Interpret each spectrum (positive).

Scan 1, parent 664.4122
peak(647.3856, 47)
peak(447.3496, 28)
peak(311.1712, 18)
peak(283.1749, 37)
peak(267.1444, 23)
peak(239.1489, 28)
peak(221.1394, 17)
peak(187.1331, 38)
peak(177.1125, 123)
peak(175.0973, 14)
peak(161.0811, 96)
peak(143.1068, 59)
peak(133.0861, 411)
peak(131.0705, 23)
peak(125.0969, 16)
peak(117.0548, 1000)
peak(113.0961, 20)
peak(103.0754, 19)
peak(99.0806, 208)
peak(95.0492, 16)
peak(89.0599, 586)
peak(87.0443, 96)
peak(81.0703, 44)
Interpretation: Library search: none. No confident formula. Low-mass fragments fit 161.0811 C7H13O4+, 143.1068 C8H15O2+, 133.0861 C6H13O3+, 117.0548 C5H9O3+, 99.0806 C6H11O+, 89.0599 C4H9O2+, 87.0443 C4H7O2+. Retention time: 6.2 min.

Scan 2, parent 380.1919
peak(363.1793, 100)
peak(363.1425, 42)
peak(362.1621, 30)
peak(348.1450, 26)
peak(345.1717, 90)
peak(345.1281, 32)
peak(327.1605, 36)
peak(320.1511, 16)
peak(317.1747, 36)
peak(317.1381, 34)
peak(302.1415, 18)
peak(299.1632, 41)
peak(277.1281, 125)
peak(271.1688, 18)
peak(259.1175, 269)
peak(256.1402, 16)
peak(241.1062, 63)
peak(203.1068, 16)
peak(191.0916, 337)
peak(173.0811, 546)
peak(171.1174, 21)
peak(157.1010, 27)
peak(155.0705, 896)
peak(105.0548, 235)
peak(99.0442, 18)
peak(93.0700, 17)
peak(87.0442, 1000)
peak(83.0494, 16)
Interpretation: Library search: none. No confident formula. Low-mass fragments fit 173.0811 C8H13O4+, 155.0705 C8H11O3+, 105.0548 C4H9O3+, 87.0442 C4H7O2+. Retention time: 6.2 min.

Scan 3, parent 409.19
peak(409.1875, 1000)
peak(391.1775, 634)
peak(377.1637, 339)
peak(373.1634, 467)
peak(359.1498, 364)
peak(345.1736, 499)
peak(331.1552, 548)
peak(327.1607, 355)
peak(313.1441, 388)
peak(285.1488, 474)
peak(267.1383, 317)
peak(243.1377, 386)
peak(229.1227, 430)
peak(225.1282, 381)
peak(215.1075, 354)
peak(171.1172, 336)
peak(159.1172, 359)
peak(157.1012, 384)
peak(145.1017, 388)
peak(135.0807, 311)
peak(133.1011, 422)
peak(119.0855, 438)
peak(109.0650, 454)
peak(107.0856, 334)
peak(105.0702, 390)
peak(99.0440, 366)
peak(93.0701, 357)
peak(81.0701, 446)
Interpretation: Reads as calcium adduct ion (CaC17H36NO5Cl+). Estimated probability 0.63. Retention time: 6.2 min.

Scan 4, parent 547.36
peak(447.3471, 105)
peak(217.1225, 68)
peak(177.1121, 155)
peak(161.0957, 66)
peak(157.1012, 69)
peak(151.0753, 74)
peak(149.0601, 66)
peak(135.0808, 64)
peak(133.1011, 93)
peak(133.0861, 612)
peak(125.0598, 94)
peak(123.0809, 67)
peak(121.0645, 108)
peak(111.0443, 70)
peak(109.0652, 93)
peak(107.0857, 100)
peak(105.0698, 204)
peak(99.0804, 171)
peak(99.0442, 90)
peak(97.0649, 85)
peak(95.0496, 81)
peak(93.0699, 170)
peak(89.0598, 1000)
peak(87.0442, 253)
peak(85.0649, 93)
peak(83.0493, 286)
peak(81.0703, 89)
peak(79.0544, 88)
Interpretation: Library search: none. No confident formula. Low-mass fragments fit 157.1012 C12H13+, 135.0808 C9H11O+, 133.1011 C10H13+, 133.0861 C6H13O3+, 125.0598 C7H9O2+, 123.0809 C8H11O+, 121.0645 C8H9O+, 111.0443 C6H7O2+, 109.0652 C7H9O+, 107.0857 C8H11+, 105.0698 C8H9+, 99.0804 C6H11O+, 99.0442 C5H7O2+, 97.0649 C6H9O+, 95.0496 C6H7O+, 93.0699 C7H9+, 89.0598 C4H9O2+, 87.0442 C4H7O2+, 85.0649 C5H9O+, 83.0493 C5H7O+, 81.0703 C6H9+, 79.0544 C6H7+. Retention time: 6.4 min.

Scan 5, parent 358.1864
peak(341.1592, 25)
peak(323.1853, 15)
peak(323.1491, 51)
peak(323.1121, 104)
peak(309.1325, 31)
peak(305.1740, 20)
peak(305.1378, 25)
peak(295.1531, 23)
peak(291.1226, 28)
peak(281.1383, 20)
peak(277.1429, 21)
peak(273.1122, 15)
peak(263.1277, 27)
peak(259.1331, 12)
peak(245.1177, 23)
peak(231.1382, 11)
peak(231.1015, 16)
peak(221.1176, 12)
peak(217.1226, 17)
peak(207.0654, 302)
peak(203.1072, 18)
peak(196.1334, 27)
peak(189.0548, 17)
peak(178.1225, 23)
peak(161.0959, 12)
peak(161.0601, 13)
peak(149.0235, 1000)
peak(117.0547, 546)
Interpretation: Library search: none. No confident formula. Low-mass fragments fit 117.0547 C5H9O3+. Retention time: 6.4 min.

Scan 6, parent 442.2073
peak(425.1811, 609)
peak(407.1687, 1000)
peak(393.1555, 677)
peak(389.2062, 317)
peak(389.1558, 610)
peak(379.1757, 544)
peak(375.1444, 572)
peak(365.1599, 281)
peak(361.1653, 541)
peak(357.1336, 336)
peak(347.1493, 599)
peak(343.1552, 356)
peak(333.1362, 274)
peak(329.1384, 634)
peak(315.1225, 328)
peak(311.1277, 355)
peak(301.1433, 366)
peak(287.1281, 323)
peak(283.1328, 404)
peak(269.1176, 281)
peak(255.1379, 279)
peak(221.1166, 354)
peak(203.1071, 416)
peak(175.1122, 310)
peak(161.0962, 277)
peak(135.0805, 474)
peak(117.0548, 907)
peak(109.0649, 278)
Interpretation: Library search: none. No confident formula. Low-mass fragments fit 135.0805 C9H11O+, 117.0548 C5H9O3+, 109.0649 C7H9O+. Retention time: 6.4 min.

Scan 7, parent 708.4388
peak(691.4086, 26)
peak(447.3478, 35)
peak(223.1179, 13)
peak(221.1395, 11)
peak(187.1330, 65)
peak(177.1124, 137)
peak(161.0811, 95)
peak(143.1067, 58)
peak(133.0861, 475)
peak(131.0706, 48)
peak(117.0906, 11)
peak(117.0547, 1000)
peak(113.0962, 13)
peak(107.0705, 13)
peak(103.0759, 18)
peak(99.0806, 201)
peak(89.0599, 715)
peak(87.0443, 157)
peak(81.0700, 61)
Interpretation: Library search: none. No confident formula. Low-mass fragments fit 161.0811 C7H13O4+, 143.1067 C8H15O2+, 133.0861 C6H13O3+, 117.0547 C5H9O3+, 99.0806 C6H11O+, 89.0599 C4H9O2+, 87.0443 C4H7O2+, 81.0700 C6H9+. Retention time: 6.3 min.

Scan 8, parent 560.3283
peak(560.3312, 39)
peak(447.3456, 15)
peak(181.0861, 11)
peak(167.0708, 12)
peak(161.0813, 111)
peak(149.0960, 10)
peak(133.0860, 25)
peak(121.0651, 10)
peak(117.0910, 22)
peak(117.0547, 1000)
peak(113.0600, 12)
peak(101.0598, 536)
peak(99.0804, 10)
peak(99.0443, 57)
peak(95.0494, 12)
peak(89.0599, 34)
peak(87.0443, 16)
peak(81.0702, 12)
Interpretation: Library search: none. No confident formula. Low-mass fragments fit 161.0813 C7H13O4+, 117.0547 C5H9O3+, 101.0598 C5H9O2+, 99.0443 C5H7O2+. Retention time: 6.4 min.

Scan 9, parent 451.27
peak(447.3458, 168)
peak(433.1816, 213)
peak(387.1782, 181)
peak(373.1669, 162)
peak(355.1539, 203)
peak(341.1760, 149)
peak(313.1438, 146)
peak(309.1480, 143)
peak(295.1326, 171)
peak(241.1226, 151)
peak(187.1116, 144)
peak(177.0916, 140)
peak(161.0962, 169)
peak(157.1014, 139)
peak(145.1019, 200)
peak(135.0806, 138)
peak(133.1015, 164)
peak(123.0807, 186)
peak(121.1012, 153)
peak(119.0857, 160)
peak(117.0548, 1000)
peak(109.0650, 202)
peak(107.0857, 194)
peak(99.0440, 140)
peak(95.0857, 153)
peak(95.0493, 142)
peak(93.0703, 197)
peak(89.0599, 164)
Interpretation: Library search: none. No confident formula. Low-mass fragments fit 157.1014 C12H13+, 145.1019 C11H13+, 135.0806 C9H11O+, 133.1015 C10H13+, 123.0807 C8H11O+, 121.1012 C9H13+, 119.0857 C9H11+, 117.0548 C5H9O3+, 109.0650 C7H9O+, 107.0857 C8H11+, 99.0440 C5H7O2+, 95.0857 C7H11+, 95.0493 C6H7O+, 93.0703 C7H9+, 89.0599 C4H9O2+. Retention time: 6.5 min.

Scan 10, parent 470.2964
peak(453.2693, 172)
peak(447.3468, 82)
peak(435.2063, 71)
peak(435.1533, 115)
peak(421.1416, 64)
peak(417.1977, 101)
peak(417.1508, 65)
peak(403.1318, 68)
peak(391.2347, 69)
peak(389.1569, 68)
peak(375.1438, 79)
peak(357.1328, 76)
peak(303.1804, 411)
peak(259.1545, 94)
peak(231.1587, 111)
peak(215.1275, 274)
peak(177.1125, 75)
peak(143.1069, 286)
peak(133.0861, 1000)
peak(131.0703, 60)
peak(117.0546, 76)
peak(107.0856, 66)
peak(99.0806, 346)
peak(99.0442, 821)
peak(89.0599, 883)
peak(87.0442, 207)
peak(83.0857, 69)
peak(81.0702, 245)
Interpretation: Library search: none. No confident formula. Low-mass fragments fit 143.1069 C8H15O2+, 133.0861 C6H13O3+, 131.0703 C6H11O3+, 117.0546 C5H9O3+, 107.0856 C8H11+, 99.0806 C6H11O+, 99.0442 C5H7O2+, 89.0599 C4H9O2+, 87.0442 C4H7O2+, 83.0857 C6H11+, 81.0702 C6H9+. Retention time: 6.3 min.

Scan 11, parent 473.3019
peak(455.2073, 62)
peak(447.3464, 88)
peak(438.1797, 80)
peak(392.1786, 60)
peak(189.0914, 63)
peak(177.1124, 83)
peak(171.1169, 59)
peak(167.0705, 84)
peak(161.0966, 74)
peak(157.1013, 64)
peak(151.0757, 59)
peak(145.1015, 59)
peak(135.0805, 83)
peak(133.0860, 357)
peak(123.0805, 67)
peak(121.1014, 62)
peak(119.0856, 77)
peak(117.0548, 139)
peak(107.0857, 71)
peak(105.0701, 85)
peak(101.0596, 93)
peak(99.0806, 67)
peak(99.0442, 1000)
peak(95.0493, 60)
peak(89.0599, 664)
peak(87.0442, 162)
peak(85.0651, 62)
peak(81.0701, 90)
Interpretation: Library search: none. No confident formula. Low-mass fragments fit 171.1169 C13H15+, 167.0705 C9H11O3+, 157.1013 C12H13+, 151.0757 C9H11O2+, 145.1015 C11H13+, 135.0805 C9H11O+, 133.0860 C6H13O3+, 123.0805 C8H11O+, 121.1014 C9H13+, 119.0856 C9H11+, 117.0548 C5H9O3+, 107.0857 C8H11+, 105.0701 C8H9+, 101.0596 C5H9O2+, 99.0806 C6H11O+, 99.0442 C5H7O2+, 95.0493 C6H7O+, 89.0599 C4H9O2+, 87.0442 C4H7O2+, 85.0651 C5H9O+, 81.0701 C6H9+. Retention time: 6.4 min.

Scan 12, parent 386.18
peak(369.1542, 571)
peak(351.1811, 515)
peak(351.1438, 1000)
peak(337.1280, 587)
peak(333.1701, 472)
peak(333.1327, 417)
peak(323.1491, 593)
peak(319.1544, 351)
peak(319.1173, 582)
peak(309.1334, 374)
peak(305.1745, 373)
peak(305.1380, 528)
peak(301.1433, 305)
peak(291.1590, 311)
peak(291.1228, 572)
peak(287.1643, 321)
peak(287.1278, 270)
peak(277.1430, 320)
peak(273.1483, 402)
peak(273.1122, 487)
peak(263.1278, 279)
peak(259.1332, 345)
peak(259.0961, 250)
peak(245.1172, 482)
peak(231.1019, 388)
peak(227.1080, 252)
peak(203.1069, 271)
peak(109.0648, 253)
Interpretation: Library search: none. No confident formula. Low-mass fragments fit 109.0648 C7H9O+. Retention time: 6.3 min.

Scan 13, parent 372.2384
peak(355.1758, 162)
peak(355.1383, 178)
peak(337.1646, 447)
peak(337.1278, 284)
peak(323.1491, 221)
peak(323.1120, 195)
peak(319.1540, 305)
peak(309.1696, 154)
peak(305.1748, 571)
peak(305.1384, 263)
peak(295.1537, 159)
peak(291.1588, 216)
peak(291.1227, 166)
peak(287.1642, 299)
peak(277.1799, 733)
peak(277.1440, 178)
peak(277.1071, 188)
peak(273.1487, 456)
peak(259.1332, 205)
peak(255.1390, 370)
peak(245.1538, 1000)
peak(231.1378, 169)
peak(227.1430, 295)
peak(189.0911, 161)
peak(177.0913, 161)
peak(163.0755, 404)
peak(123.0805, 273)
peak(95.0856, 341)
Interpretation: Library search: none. No confident formula. Low-mass fragments fit 123.0805 C8H11O+, 95.0856 C7H11+. Retention time: 6.3 min.

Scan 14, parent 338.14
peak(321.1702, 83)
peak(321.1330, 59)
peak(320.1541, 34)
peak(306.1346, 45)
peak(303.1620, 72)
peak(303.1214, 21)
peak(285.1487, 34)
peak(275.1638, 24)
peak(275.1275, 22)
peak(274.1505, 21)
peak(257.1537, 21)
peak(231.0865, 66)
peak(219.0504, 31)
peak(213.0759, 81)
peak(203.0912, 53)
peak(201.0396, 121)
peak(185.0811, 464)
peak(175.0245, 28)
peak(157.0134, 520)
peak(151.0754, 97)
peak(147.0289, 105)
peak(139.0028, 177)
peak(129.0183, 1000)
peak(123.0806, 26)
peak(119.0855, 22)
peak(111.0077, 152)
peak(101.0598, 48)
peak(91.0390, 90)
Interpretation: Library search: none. No confident formula. Low-mass fragments fit 147.0289 C5H7O5+, 129.0183 C5H5O4+, 111.0077 C5H3O3+, 91.0390 C3H7O3+. Retention time: 6.3 min.

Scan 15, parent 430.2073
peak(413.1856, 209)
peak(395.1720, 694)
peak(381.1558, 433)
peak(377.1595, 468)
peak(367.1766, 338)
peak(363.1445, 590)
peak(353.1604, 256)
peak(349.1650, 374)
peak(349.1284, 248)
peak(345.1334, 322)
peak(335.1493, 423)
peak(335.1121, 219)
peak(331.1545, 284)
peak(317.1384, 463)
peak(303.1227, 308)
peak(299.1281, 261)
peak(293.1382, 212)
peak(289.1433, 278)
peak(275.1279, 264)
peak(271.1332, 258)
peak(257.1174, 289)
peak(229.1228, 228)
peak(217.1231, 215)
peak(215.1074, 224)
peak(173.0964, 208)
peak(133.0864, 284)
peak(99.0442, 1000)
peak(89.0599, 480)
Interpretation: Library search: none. No confident formula. Low-mass fragments fit 133.0864 C6H13O3+, 99.0442 C5H7O2+, 89.0599 C4H9O2+. Retention time: 6.2 min.

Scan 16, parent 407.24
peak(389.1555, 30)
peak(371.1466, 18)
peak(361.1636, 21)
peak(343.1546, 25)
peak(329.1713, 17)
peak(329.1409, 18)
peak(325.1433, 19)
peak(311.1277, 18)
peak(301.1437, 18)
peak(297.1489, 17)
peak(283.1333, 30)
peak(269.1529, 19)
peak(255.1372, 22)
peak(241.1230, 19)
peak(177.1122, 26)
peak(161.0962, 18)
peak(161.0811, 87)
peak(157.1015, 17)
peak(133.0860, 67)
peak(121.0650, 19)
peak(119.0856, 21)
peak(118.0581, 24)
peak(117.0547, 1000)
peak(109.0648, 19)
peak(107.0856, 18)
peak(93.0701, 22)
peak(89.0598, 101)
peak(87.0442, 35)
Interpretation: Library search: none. No confident formula. Low-mass fragments fit 161.0811 C7H13O4+, 133.0860 C6H13O3+, 117.0547 C5H9O3+, 89.0598 C4H9O2+. Retention time: 6.3 min.

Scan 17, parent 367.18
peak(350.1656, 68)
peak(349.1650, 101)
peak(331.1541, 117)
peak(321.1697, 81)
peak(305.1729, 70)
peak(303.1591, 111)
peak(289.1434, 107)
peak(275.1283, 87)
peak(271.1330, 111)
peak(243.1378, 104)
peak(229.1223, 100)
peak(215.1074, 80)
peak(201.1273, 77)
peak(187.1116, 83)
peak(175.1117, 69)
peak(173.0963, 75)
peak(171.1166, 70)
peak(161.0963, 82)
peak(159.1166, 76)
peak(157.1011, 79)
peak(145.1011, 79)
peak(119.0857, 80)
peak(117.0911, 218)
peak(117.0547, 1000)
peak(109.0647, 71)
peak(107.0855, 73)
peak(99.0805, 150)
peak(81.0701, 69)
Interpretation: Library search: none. No confident formula. Low-mass fragments fit 171.1166 C13H15+, 159.1166 C12H15+, 157.1011 C12H13+, 145.1011 C11H13+, 119.0857 C9H11+, 117.0911 C6H13O2+, 117.0547 C5H9O3+, 109.0647 C7H9O+, 107.0855 C8H11+, 99.0805 C6H11O+, 81.0701 C6H9+. Retention time: 6.3 min.

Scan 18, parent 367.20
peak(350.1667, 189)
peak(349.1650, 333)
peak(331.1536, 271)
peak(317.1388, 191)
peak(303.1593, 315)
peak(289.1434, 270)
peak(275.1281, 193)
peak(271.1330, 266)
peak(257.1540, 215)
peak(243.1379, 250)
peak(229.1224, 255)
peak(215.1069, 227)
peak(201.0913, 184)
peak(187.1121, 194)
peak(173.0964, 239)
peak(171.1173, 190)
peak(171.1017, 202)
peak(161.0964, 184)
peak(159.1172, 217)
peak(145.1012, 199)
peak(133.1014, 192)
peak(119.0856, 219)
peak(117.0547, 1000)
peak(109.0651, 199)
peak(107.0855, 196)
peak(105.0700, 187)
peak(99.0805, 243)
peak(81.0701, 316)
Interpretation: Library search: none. No confident formula. Low-mass fragments fit 171.1173 C13H15+, 171.1017 C9H15O3+, 159.1172 C12H15+, 145.1012 C11H13+, 133.1014 C10H13+, 119.0856 C9H11+, 117.0547 C5H9O3+, 109.0651 C7H9O+, 107.0855 C8H11+, 105.0700 C8H9+, 99.0805 C6H11O+, 81.0701 C6H9+. Retention time: 6.4 min.

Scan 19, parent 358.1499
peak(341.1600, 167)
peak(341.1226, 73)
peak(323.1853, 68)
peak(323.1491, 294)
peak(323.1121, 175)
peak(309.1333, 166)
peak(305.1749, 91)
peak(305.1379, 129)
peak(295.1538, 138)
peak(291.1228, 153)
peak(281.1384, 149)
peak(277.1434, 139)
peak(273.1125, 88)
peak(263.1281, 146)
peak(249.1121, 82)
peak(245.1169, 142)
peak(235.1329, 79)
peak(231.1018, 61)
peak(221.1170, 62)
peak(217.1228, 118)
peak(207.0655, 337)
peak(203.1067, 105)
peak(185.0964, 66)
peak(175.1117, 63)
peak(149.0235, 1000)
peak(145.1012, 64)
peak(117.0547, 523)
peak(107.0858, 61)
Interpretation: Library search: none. No confident formula. Low-mass fragments fit 145.1012 C11H13+, 117.0547 C5H9O3+, 107.0858 C8H11+. Retention time: 6.4 min.

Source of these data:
Source given for the study: environmental samples
Instrument: Q Exactive
Extract: solid-phase extraction (PPL)
Material: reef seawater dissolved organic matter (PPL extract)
Setting: coral reef, Moorea
Data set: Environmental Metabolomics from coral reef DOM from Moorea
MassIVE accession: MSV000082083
